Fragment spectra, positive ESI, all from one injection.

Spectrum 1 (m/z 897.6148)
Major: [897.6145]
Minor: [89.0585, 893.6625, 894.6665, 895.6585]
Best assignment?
Tentative composition C44H90NaO16+. This ion alone may not settle the call. Retention 417 s.

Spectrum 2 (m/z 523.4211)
Major: [89.0583, 133.0854, 177.1127, 285.2764, 327.2027, 523.4204 [C28H59O8+ (precursor)]]
Minor: [85.1007 [C6H13+], 99.1158 [C7H15+], 117.0900 [C6H13O2+], 197.2254 [C14H29+], 221.1390, 241.2529 [C16H33O+], 329.3064, 489.2899]
Best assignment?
Likely formula C28H58O8 ([M+H]+, ion C28H59O8+). A better scan would help confirm this. Retention 427 s.
Structure candidates for C28H58O8 [M+H]+, most likely first: CCCCCCCCCCCCCCOCCOCCOCCOCCOCCOCCOCCO, p=0.35 | CCCCCCCCOCCOCCOCCOCCOCCOCCOCCOCCCCCC, p=0.04 | none of these, p=0.61

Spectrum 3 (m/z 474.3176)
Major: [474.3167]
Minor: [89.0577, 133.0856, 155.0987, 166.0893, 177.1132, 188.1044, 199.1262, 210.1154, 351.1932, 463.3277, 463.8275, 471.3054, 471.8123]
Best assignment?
Small ions: 133.0856 C6H13O3+. Possible markers: 133.0856 (polyethylene glycol unit). No confident formula. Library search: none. Retention 453 s.

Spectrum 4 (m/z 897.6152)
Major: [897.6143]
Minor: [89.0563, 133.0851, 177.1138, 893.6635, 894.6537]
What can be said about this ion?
Tentative composition C44H90NaO16+. This ion alone may not settle the call. Retention 416 s.

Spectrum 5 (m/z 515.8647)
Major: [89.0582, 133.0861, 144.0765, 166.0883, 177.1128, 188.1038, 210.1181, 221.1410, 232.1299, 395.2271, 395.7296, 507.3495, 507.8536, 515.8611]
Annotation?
Small ions: 144.0765 C5H10N3O2+, 133.0861 C6H13O3+. Possible markers: 133.0861 (polyethylene glycol unit). No confident formula. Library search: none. Retention 451 s.

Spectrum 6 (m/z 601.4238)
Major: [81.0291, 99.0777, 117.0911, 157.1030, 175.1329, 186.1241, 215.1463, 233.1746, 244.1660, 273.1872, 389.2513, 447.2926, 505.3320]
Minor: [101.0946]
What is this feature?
Small ions: 117.0911 C6H13O2+. No confident formula. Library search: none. Retention 438 s.

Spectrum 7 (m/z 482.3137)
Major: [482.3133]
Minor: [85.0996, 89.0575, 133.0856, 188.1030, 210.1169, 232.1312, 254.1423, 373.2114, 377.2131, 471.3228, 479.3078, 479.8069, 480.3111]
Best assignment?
Small ions: 133.0856 C6H13O3+. Possible markers: 133.0856 (polyethylene glycol unit). No confident formula. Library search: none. Retention 416 s.

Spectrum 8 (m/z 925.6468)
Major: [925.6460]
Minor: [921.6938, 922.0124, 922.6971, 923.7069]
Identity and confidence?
Tentative composition C46H94NaO16+. This ion alone may not settle the call. Retention 454 s.

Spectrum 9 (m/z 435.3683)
Major: [89.0585, 133.0849, 177.1126, 239.1494 [C10H23O6+], 435.3682 [C24H51O6+ (precursor)]]
Minor: [85.0985, 151.0959 [C6H15O4+], 195.1237, 197.2269 [C14H29+], 241.2518 [C16H33O+], 285.2788 [C18H37O2+], 329.3044 [C20H41O3+], 391.3419 [C22H47O5+ (C2H4O lost)], 415.3571]
Which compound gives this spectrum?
Likely formula C24H50O6 ([M+H]+, ion C24H51O6+). A better scan would help confirm this. Retention 429 s.
Structure candidates for C24H50O6 [M+H]+, most likely first: CCCCCCCCCCCCCCOCCOCCOCCOCCOCCO, p=0.31 | CCCCCCCCOCCOCCOCCOCCOCCOCCCCCC, p=0.14 | none of these, p=0.55

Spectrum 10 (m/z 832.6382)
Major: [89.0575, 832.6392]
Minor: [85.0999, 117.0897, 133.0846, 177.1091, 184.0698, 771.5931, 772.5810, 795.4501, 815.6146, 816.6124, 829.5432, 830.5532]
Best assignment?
No confident formula. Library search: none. Retention 457 s.

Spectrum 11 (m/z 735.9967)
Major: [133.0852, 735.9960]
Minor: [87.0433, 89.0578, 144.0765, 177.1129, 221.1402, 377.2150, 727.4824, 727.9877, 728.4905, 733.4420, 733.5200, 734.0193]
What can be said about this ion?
Small ions: 144.0765 C5H10N3O2+, 87.0433 C4H7O2+. No confident formula. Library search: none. Retention 440 s.

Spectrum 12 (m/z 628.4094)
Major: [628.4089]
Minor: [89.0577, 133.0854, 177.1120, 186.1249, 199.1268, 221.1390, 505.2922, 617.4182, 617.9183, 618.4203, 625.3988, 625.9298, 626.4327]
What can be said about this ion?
Tentative composition C30H62NO10S+. A better scan would help confirm this. Retention 445 s.

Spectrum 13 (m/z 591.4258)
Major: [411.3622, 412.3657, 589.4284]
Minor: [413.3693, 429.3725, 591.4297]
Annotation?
Likely formula C35H58O7 ([M+H]+, ion C35H59O7+). Retention 423 s.

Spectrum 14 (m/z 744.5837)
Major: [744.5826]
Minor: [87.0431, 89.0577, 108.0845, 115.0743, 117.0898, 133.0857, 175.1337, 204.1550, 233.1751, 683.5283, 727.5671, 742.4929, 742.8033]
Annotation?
Tentative composition C38H82NO12+. Retention 459 s.

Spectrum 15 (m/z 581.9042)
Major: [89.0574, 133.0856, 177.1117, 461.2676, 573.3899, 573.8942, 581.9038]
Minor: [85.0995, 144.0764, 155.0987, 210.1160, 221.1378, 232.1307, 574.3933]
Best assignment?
Small ions: 144.0764 C5H10N3O2+, 133.0856 C6H13O3+. Possible markers: 133.0856 (polyethylene glycol unit). No confident formula. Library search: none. Retention 447 s.

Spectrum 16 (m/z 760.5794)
Major: [760.5795 [C38H82NO13+ (precursor)]]
Minor: [85.0999, 89.0584, 113.1318 [C8H17+], 117.0895, 133.0857 [C6H13O3+], 175.0963 [C8H15O4+], 177.1118 [C8H17O4+], 221.1391, 285.2779 [C18H37O2+], 329.3069 [C23H39N+•], 743.5534 [C38H79O13+ (NH3 lost)], 744.5605, 757.4689]
Annotation?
Composition C38H82NO13+; not identified further. Likely class: Organooxygen compounds. Retention 420 s.

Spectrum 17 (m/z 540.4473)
Major: [89.0579, 523.4209 [C28H59O8+ (NH3 lost)], 524.4214, 540.4456 [C28H62NO8+ (precursor)]]
Minor: [85.0998, 133.0847, 177.1127, 221.1362, 285.2766, 327.2002 [C14H31O8+], 329.3043, 479.3929 [C26H55O7+ (C2H7NO lost)], 525.4302]
Identity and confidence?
Tentative composition C28H62NO8+. A better scan would help confirm this. Retention 427 s.
Structure candidates for C28H58O8 [M+NH4]+, most likely first: CCCCCCCCCCCCCCOCCOCCOCCOCCOCCOCCOCCO, p=0.24 | none of these, p=0.76

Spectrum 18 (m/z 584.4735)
Major: [567.4462 [C30H63O9+ (NH3 lost)], 584.4740 [C30H66NO9+ (precursor)]]
Minor: [85.0996, 89.0580, 117.0911 [C6H13O2+], 133.0855 [C6H13O3+], 177.1122 [C8H17O4+], 221.1390 [C10H21O5+], 285.2791 [C18H37O2+], 286.2774, 329.3047, 371.2299, 568.4507, 569.4421]
Best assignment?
[M+NH4]+ of C30H62O9; a weak lead is CCCCCCCCCCCCCCOCCOCCOCCOCCOCCOCCOCCOCCO or something close to it. Retention 425 s.
Structure candidates for C30H62O9 [M+NH4]+, most likely first: CCCCCCCCCCCCCCOCCOCCOCCOCCOCCOCCOCCOCCO, p=0.51 | none of these, p=0.49

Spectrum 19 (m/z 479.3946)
Major: [89.0585, 133.0853, 177.1122, 283.1752 [C12H27O7+], 285.2796 [C18H37O2+], 479.3948 [C26H55O7+ (precursor)]]
Minor: [85.1001 [C6H13+], 99.1152, 195.1243, 197.2254 [C14H29+], 221.1388, 241.2544, 329.3038 [C20H41O3+], 445.2630]
Which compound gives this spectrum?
Likely formula C26H54O7 ([M+H]+, ion C26H55O7+). Retention 428 s.
Structure candidates for C26H54O7 [M+H]+, most likely first: 3,6,9,12,15,18-Hexaoxadotriacontan-1-ol, CCCCCCCCCCCCCCOCCOCCOCCOCCOCCOCCO, p=0.47 | none of these, p=0.53

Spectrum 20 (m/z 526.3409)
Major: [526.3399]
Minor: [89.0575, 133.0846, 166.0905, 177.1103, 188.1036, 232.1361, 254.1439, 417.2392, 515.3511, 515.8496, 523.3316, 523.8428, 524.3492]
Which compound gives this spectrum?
No confident formula. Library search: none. Retention 414 s.

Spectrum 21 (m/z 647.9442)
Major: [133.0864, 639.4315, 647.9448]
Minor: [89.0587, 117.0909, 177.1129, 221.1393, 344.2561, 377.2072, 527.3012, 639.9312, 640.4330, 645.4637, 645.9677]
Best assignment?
Small ions: 133.0864 C6H13O3+, 117.0909 C6H13O2+. Possible markers: 133.0864 (polyethylene glycol unit). No confident formula. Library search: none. Retention 444 s.

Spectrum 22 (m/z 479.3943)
Major: [89.0582, 133.0850, 177.1121, 283.1753 [C12H27O7+], 285.2803, 479.3933 [C26H55O7+ (precursor)]]
Minor: [85.1001 [C6H13+], 113.1326 [C8H17+], 117.0898 [C6H13O2+], 195.1248, 197.2264 [C14H29+], 221.1420, 239.1500, 329.3047 [C20H41O3+]]
What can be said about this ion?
Likely formula C26H54O7 ([M+H]+, ion C26H55O7+). A better scan would help confirm this. Retention 427 s.
Structure candidates for C26H54O7 [M+H]+, most likely first: 3,6,9,12,15,18-Hexaoxadotriacontan-1-ol, CCCCCCCCCCCCCCOCCOCCOCCOCCOCCOCCO, p=0.18 | CCCCCCCCCCOCCOCCOCCOCCOCCOCCCCCCO, p=0.03 | none of these, p=0.79

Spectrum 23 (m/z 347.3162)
Major: [89.0587, 133.0863, 151.0958 [C6H15O4+]]
Minor: [83.0843, 85.0993, 87.0455, 99.1181, 107.0709 [C4H11O3+], 113.1311, 134.0871, 152.0992, 197.2266 [C14H29+], 243.0374, 347.3148 [C20H43O4+ (precursor)]]
Annotation?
Likely formula C20H42O4 ([M+H]+, ion C20H43O4+). A better scan would help confirm this. Retention 431 s.
Structure candidates for C20H42O4 [M+H]+, most likely first: 2-[2-(2-tetradecoxyethoxy)ethoxy]ethanol, CCCCCCCCCCCCCCOCCOCCOCCO, p=0.34 | 2-[2-(2-tetradecan-5-yloxyethoxy)ethoxy]ethanol, CCCCCCCCCC(CCCC)OCCOCCOCCO, p=0.03 | none of these, p=0.63

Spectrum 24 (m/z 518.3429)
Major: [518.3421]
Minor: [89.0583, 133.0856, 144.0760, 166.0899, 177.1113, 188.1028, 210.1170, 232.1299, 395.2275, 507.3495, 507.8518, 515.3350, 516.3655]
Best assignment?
Small ions: 144.0760 C5H10N3O2+, 133.0856 C6H13O3+. Possible markers: 133.0856 (polyethylene glycol unit). No confident formula. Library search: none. Retention 451 s.

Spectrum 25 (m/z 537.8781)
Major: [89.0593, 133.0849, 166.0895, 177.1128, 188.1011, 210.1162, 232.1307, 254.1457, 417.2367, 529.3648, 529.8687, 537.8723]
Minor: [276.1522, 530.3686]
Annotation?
Small ions: 89.0593 C4H9O2+. Possible markers: 89.0593 (polyethylene glycol unit). No confident formula. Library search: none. Retention 450 s.

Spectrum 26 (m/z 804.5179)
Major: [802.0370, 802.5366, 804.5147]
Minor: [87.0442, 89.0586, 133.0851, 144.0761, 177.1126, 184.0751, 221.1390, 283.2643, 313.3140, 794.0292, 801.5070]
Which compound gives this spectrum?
Small ions: 144.0761 C5H10N3O2+, 87.0442 C4H7O2+. No confident formula. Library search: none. Retention 437 s.

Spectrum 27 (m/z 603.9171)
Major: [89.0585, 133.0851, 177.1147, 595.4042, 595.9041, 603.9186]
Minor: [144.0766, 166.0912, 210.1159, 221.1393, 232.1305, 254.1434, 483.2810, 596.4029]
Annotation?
Small ions: 144.0766 C5H10N3O2+. No confident formula. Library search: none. Retention 447 s.

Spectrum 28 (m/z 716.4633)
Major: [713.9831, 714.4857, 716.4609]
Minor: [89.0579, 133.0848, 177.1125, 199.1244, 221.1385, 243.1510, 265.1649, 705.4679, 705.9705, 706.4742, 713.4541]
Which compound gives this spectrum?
Tentative composition C34H70NO12S+. A better scan would help confirm this. Retention 441 s.

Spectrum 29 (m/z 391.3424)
Major: [89.0582, 133.0851, 177.1117, 195.1223 [C8H19O5+], 391.3421 [C22H47O5+ (precursor)]]
Minor: [99.1168 [C7H15+], 107.0684, 113.1295, 117.0911 [C6H13O2+], 141.1617, 151.0948, 196.1256, 285.2790 [C18H37O2+], 347.3152 [C20H43O4+ (C2H4O lost)]]
Annotation?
Likely formula C22H46O5 ([M+H]+, ion C22H47O5+). A better scan would help confirm this. Retention 430 s.
Structure candidates for C22H46O5 [M+H]+, most likely first: 2-[2-[2-(2-tetradecoxyethoxy)ethoxy]ethoxy]ethanol, CCCCCCCCCCCCCCOCCOCCOCCOCCO, p=0.27 | 2-[2-[2-(2-tetradecan-6-yloxyethoxy)ethoxy]ethoxy]ethanol, CCCCCCCCC(CCCCC)OCCOCCOCCOCCO, p=0.05 | 1-[2-[2-[2-(2-hexoxyethoxy)ethoxy]ethoxy]ethoxy]octane, CCCCCCCCOCCOCCOCCOCCOCCCCCC, p=0.05 | 1-[2-[2-[2-(2-heptoxyethoxy)ethoxy]ethoxy]ethoxy]heptane, CCCCCCCOCCOCCOCCOCCOCCCCCCC, p=0.04 | 2-[2-[2-(2-tetradecan-4-yloxyethoxy)ethoxy]ethoxy]ethanol, CCCCCCCCCCC(CCC)OCCOCCOCCOCCO, p=0.03 | none of these, p=0.56
